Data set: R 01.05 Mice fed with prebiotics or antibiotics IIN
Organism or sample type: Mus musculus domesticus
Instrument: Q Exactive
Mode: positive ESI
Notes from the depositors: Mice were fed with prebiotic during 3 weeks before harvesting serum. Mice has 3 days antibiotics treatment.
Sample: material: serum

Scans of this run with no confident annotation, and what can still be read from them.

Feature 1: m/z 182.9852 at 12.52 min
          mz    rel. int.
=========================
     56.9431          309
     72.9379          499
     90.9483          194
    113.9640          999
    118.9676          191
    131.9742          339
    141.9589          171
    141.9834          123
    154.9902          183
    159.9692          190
Likely inorganic or metal-containing ion.

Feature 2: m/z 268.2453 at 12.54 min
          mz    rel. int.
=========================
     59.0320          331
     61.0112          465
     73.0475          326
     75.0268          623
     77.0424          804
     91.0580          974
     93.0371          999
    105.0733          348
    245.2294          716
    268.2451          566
No confident match or formula.

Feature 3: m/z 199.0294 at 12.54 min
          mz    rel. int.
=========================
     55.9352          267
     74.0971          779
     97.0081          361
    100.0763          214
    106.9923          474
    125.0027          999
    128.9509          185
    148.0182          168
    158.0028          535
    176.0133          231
Not annotated.

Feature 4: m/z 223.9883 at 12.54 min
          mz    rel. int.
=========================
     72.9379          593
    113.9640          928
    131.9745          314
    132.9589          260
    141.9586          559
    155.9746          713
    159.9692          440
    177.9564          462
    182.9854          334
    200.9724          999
Likely inorganic or metal-containing ion.

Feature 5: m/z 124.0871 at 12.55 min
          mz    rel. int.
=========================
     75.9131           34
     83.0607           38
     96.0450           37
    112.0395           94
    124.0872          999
The ion is C6H10N3+. A better scan would help confirm this.

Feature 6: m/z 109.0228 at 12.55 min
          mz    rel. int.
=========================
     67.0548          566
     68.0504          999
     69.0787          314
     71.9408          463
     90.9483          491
Likely inorganic or metal-containing ion. A better scan would help confirm this.

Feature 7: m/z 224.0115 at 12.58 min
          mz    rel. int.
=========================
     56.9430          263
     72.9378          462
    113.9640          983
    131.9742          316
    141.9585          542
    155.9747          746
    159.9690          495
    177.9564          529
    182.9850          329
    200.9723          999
Likely inorganic or metal-containing ion.

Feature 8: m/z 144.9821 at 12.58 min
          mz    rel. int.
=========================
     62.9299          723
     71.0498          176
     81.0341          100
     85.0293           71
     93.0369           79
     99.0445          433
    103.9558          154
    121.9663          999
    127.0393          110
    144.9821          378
Likely inorganic or metal-containing ion. A better scan would help confirm this.

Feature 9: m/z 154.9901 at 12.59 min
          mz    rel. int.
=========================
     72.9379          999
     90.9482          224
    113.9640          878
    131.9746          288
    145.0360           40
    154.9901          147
Likely inorganic or metal-containing ion.

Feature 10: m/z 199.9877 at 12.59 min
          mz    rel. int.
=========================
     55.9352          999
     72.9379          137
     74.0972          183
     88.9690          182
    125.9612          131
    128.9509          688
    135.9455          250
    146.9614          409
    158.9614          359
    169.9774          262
Likely inorganic or metal-containing ion.

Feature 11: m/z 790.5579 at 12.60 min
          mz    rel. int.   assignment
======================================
     60.0816          161    C3H10N+
     71.0737           58
     86.0970          528    C5H12N+
     98.9846           29
    104.1075           31
    125.0000          249   C2H6O4P+
    184.0734          999 C5H15NO4P+
    185.0775           26
    772.5483           53 C42H79NO9P+ (loss of H2O)
    790.5511           44
A weak lead: PC 34:2;O2, C42H80NO10P, [M+H]+.

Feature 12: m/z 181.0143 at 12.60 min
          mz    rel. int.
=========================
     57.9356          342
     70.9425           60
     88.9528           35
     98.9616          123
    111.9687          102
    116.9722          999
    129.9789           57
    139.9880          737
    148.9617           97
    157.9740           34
Likely inorganic or metal-containing ion.

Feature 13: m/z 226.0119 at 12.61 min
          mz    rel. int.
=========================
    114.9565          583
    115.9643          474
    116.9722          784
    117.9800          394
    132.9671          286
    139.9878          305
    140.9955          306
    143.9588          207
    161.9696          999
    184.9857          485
Likely inorganic or metal-containing ion.

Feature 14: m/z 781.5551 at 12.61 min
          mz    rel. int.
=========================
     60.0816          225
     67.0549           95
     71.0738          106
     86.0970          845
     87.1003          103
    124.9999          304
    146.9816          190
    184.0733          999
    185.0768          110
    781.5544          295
By mass alone: 86.0970 C5H12N+, 67.0549 C5H7+, 60.0816 C3H10N+.

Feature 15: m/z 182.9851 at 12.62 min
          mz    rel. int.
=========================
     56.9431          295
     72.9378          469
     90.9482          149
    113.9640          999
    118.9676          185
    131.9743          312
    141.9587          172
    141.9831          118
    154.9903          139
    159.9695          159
Likely inorganic or metal-containing ion.
